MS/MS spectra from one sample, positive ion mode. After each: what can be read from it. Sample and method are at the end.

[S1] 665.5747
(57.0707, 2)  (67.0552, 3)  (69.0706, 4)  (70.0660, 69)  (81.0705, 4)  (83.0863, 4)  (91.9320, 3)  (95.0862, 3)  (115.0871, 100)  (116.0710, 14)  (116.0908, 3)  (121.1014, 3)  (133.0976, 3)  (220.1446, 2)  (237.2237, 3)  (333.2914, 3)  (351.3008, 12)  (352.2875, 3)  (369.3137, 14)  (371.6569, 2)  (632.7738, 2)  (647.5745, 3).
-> By mass alone: 116.0710 C5H10NO2+, 115.0871 C5H11N2O+, 70.0660 C4H8N+. Commonly read as 70.0660 (proline immonium), though other structures fit. RT 13.0 min.

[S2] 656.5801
(55.0551, 5)(C4H7+)  (57.0708, 23)(C4H9+)  (67.0551, 15)(C5H7+)  (69.0617, 5)  (69.0707, 21)(C5H9+)  (71.0863, 20)(C5H11+)  (81.0706, 24)(C6H9+)  (83.0862, 22)(C6H11+)  (85.1019, 32)(C6H13+)  (95.0862, 31)(C7H11+)  (97.1018, 27)(C7H13+)  (109.1017, 16)(C8H13+)  (111.1172, 9)(C8H15+)  (113.0965, 17)(C7H13O+)  (123.1171, 8)(C9H15+)  (299.2588, 16)(C18H35O3+)  (341.3054, 76)(C21H41O3+)  (342.3092, 11)  (355.2846, 49)(C21H39O4+)  (356.2881, 6)  (621.5465, 100)(C39H73O5+ (H2O + NH3 lost))  (622.5493, 29).
-> Best ion formula, uncertain: C39H78NO6+. RT 13.0 min.

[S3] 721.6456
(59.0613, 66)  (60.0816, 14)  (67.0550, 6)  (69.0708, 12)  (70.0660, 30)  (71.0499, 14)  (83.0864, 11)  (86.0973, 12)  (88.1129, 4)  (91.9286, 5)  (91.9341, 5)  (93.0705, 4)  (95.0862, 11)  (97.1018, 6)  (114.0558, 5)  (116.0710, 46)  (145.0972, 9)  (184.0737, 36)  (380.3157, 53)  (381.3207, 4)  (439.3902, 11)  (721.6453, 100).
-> Ranked ion formulas (unconfirmed): C44H85N2O5+ (92% of fragment height). By mass alone: 145.0972 C6H13N2O2+, 116.0710 C5H10NO2+, 114.0558 C5H8NO2+, 97.1018 C7H13+, 95.0862 C7H11+, 93.0705 C7H9+, 88.1129 C5H14N+, 86.0973 C5H12N+, 83.0864 C6H11+, 70.0660 C4H8N+, 69.0708 C5H9+, 67.0550 C5H7+, 60.0816 C3H10N+, 59.0613 C2H7N2+. Commonly read as 70.0660 (proline immonium), though other structures fit. RT 13.0 min.

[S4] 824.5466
(60.0817, 4)(C3H10N+)  (71.0737, 2)  (81.0705, 3)  (86.0972, 30)(C5H12N+)  (91.9291, 2)  (95.0861, 2)  (125.0001, 9)(C2H6O4P+)  (162.9561, 8)  (184.0737, 100)  (185.0777, 7)  (198.0889, 4)  (277.2163, 3)  (367.3350, 2)  (765.4841, 7).
-> Best ion formula, uncertain: C45H79NO10P+. RT 13.1 min.

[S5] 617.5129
(67.0551, 33)(C5H7+)  (69.0708, 17)(C5H9+)  (79.0551, 12)(C6H7+)  (81.0707, 39)(C6H9+)  (83.0863, 13)(C6H11+)  (91.9299, 8)  (93.0705, 21)(C7H9+)  (95.0862, 37)(C7H11+)  (97.1019, 9)(C7H13+)  (105.0705, 10)(C8H9+)  (107.0863, 14)(C8H11+)  (109.1014, 17)(C8H13+)  (119.0858, 14)(C9H11+)  (121.1015, 14)(C9H13+)  (123.1173, 9)(C9H15+)  (131.0859, 8)(C10H11+)  (135.1175, 11)(C10H15+)  (145.1017, 8)(C11H13+)  (149.1330, 8)(C11H17+)  (339.2909, 11)(C21H39O3+)  (599.5054, 19)(C39H67O4+ (H2O lost))  (617.5150, 100)(C39H69O5+ precursor).
-> Best ion formula, uncertain: C39H69O5+. (p = 0.70). RT 13.1 min.

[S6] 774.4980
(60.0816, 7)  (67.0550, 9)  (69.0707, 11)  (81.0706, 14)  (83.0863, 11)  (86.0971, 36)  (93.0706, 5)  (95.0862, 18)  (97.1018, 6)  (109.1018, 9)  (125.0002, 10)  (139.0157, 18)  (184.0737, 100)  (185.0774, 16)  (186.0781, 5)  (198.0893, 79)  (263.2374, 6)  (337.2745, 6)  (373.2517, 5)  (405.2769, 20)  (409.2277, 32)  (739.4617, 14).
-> Mass differences fit H2O + NH3 to 739.4617. By mass alone: 109.1018 C8H13+, 97.1018 C7H13+, 95.0862 C7H11+, 86.0971 C5H12N+, 83.0863 C6H11+, 81.0706 C6H9+, 69.0707 C5H9+, 67.0550 C5H7+, 60.0816 C3H10N+. RT 13.0 min.

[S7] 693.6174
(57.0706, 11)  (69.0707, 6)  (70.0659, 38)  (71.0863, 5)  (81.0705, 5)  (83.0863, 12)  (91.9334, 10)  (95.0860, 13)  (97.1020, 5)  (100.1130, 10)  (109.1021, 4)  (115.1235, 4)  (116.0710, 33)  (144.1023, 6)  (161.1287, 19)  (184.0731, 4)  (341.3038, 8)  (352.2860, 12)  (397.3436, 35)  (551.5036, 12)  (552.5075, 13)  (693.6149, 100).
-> By mass alone: 116.0710 C5H10NO2+, 115.1235 C6H15N2+, 109.1021 C8H13+, 100.1130 C6H14N+, 97.1020 C7H13+, 95.0860 C7H11+, 83.0863 C6H11+, 81.0705 C6H9+, 71.0863 C5H11+, 70.0659 C4H8N+, 69.0707 C5H9+, 57.0706 C4H9+. Commonly read as 70.0659 (proline immonium), though other structures fit. RT 13.0 min.

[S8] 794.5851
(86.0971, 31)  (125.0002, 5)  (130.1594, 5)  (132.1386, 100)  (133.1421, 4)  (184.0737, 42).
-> By mass alone: 132.1386 C7H18NO+, 86.0971 C5H12N+. RT 13.1 min.

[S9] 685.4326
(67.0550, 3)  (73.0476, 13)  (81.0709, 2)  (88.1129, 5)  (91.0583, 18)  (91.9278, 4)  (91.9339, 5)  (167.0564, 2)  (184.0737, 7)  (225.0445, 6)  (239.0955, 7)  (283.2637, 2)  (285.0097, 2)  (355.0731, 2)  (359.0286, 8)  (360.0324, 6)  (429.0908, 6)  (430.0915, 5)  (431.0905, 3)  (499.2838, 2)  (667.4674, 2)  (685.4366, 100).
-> Likely siloxane background ion. (p = 0.95). RT 13.1 min.

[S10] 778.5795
(57.0344, 6)(C3H5O+)  (57.0708, 15)(C4H9+)  (67.0550, 6)(C5H7+)  (69.0707, 5)(C5H9+)  (71.0863, 20)(C5H11+)  (79.0550, 6)(C6H7+)  (81.0706, 8)(C6H9+)  (85.1019, 13)(C6H13+)  (86.0971, 13)(C5H12N+)  (91.0549, 6)(C7H7+)  (93.0705, 6)(C7H9+)  (95.0863, 7)(C7H11+)  (116.1438, 100)(C7H18N+)  (125.0000, 7)(C2H6O4P+)  (184.0737, 66)  (185.0773, 9)  (385.2738, 6)  (386.2778, 10)  (389.3050, 5)(C25H41O3+)  (409.2268, 8)  (637.5562, 35)  (638.5600, 11).
-> Best ion formula, uncertain: C45H81NO7P+. This scan alone may not settle the call. (p = 0.51). RT 13.3 min.

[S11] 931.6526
(86.0971, 20)(C5H12N+)  (125.0001, 10)  (184.0737, 100)  (185.0767, 3)  (931.6439, 5).
-> Best ion formula, uncertain: C53H92N2O9P+. (p = 0.66). RT 13.0 min.

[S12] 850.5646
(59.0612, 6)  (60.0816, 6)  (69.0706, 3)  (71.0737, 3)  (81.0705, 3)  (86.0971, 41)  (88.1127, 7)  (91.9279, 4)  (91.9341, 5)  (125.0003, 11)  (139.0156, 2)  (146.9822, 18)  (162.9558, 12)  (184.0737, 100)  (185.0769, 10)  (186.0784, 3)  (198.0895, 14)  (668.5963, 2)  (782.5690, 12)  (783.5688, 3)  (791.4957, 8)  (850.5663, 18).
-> By mass alone: 88.1127 C5H14N+, 86.0971 C5H12N+, 60.0816 C3H10N+, 59.0612 C2H7N2+. RT 13.2 min.

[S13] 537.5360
(91.9316, 2)  (281.2956, 24)(C18H37N2+)  (282.2792, 100)(C18H36NO+)  (283.2831, 14)  (299.3063, 15)(C18H39N2O+)  (537.5372, 19)(C34H69N2O2+ precursor).
-> Tentatively N-[2-(hexadecanoylamino)ethyl]hexadecanamide, CCCCCCCCCCCCCCCC(=O)NCCNC(=O)CCCCCCCCCCCCCCC or a related isomer (C34H68N2O2, [M+H]+). Class: Fatty Acyls. (p = 0.68). RT 13.2 min.
Structure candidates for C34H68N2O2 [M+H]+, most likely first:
- 68% N-[2-(hexadecanoylamino)ethyl]hexadecanamide, CCCCCCCCCCCCCCCC(=O)NCCNC(=O)CCCCCCCCCCCCCCC
- 32% not listed

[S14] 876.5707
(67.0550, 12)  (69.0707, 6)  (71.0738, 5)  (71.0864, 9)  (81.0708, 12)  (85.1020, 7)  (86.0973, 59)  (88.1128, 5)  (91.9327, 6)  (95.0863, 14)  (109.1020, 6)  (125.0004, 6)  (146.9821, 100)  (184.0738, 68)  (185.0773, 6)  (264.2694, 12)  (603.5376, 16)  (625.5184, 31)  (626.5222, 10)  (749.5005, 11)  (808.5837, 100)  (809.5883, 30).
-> By mass alone: 109.1020 C8H13+, 95.0863 C7H11+, 88.1128 C5H14N+, 86.0973 C5H12N+, 85.1020 C6H13+, 81.0708 C6H9+, 71.0864 C5H11+, 69.0707 C5H9+, 67.0550 C5H7+. RT 13.2 min.

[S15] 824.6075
(60.0817, 9)(C3H10N+)  (71.0738, 3)  (86.0972, 39)(C5H12N+)  (125.0001, 7)  (139.0158, 28)  (184.0738, 61)  (185.0771, 5)  (196.0743, 2)  (198.0894, 100)  (199.0929, 4)  (824.6179, 14)(C45H88NNaO8P+ precursor).
-> A weak lead: PC 37:1, C45H88NO8P, [M+Na]+. This ion alone may not settle the call. (p = 0.53). RT 13.0 min.

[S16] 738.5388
(67.0551, 4)(C5H7+)  (74.0973, 100)(C4H12N+)  (75.1006, 12)  (79.0550, 3)  (81.0708, 4)  (86.0971, 3)  (91.0549, 3)  (91.9312, 3)  (93.0707, 2)  (95.0862, 3)  (119.0862, 3)  (184.0740, 9)  (185.0778, 2)  (236.1494, 4)  (280.3009, 2)  (361.2742, 12)(C23H37O3+)  (378.2780, 7)(C19H41NO4P+).
-> Best ion formula, uncertain: C42H77NO7P+. This scan alone may not settle the call. (p = 0.85). RT 13.1 min.

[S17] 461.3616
(52.0337, 2)  (57.0708, 65)(C4H9+)  (59.0612, 6)  (71.0863, 84)(C5H11+)  (85.1019, 100)(C6H13+)  (86.1051, 4)  (91.9322, 25)  (99.1173, 15)(C7H15+)  (121.8444, 3)  (141.1635, 4)(C10H21+)  (142.0414, 3)  (149.0235, 92)(C8H5O3+)  (167.0340, 4)(C8H7O4+)  (176.8514, 3)  (184.2056, 3)  (294.1143, 3)  (370.3687, 3)  (438.8706, 3).
-> Tentatively CC(C)CCCCCCCCOC(=O)c1ccccc1C(=O)OCCCCCCCC(C)C or a related isomer (C29H48O4, [M+H]+). (p = 0.51). RT 13.0 min.
Structure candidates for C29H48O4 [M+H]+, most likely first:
- 11% CC(C)CCCCCCCCOC(=O)c1ccccc1C(=O)OCCCCCCCC(C)C
- 8% 1-O-decyl 2-O-undecyl benzene-1,2-dicarboxylate, CCCCCCCCCCCOC(=O)c1ccccc1C(=O)OCCCCCCCCCC
- 5% CC(C)CCCCCCCCCCOC(=O)c1ccccc1C(=O)OCCCCCC(C)C
- 4% 1-O-decyl 2-O-(9-methyldecyl) benzene-1,2-dicarboxylate, CCCCCCCCCCOC(=O)c1ccccc1C(=O)OCCCCCCCCC(C)C
- 3% 2-O-(8-methylnonyl) 1-O-undecyl benzene-1,2-dicarboxylate, CCCCCCCCCCCOC(=O)c1ccccc1C(=O)OCCCCCCCC(C)C
- 69% not listed

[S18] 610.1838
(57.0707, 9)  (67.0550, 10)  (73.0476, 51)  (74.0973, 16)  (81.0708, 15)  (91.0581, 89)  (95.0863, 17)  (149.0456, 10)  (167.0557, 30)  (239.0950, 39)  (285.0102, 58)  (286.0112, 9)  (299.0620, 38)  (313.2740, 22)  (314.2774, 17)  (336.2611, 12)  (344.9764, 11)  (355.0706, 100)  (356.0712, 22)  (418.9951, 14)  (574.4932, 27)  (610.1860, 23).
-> Likely siloxane background ion. (p = 0.95). RT 13.2 min.

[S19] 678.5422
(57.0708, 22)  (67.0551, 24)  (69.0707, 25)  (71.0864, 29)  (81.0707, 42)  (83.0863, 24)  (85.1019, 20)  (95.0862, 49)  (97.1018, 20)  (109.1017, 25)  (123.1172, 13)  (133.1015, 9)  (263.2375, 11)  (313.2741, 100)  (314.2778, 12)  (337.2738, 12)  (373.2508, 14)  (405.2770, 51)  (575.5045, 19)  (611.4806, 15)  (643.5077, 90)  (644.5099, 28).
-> Ranked ion formulas (unconfirmed): C37H77NO7P+ (97% of fragment height). Mass differences fit H2O + NH3 to 643.5077. By mass alone: 123.1172 C9H15+, 109.1017 C8H13+, 97.1018 C7H13+, 95.0862 C7H11+, 85.1019 C6H13+, 83.0863 C6H11+, 81.0707 C6H9+, 71.0864 C5H11+, 69.0707 C5H9+, 67.0551 C5H7+, 57.0708 C4H9+. RT 13.2 min.

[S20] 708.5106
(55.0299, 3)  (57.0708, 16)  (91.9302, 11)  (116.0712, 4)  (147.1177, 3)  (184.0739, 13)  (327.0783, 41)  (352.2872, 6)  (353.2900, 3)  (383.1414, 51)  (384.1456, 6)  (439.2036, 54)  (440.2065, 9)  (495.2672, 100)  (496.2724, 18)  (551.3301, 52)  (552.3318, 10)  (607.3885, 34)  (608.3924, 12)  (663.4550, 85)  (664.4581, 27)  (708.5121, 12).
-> Mass differences fit C2H7N to 663.4550. By mass alone: 57.0708 C4H9+. RT 13.2 min.

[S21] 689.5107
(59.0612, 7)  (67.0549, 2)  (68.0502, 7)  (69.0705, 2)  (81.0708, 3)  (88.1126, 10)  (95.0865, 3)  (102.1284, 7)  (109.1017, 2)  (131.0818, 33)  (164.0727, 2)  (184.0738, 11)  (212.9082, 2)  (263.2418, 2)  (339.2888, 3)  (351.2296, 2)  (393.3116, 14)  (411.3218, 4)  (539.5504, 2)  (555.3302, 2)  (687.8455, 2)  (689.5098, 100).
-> By mass alone: 131.0818 C5H11N2O2+, 109.1017 C8H13+, 102.1284 C6H16N+, 95.0865 C7H11+, 88.1126 C5H14N+, 81.0708 C6H9+, 69.0705 C5H9+, 68.0502 C4H6N+, 67.0549 C5H7+, 59.0612 C2H7N2+. RT 13.3 min.

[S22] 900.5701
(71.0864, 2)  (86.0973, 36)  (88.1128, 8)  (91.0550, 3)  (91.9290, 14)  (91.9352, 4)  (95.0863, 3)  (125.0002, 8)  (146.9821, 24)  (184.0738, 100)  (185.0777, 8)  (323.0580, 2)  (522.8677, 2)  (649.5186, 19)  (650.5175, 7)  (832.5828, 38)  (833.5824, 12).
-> By mass alone: 88.1128 C5H14N+, 86.0973 C5H12N+. RT 13.0 min.

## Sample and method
Organism: Homo sapiens
Instrument: Q-Exactive
Preparation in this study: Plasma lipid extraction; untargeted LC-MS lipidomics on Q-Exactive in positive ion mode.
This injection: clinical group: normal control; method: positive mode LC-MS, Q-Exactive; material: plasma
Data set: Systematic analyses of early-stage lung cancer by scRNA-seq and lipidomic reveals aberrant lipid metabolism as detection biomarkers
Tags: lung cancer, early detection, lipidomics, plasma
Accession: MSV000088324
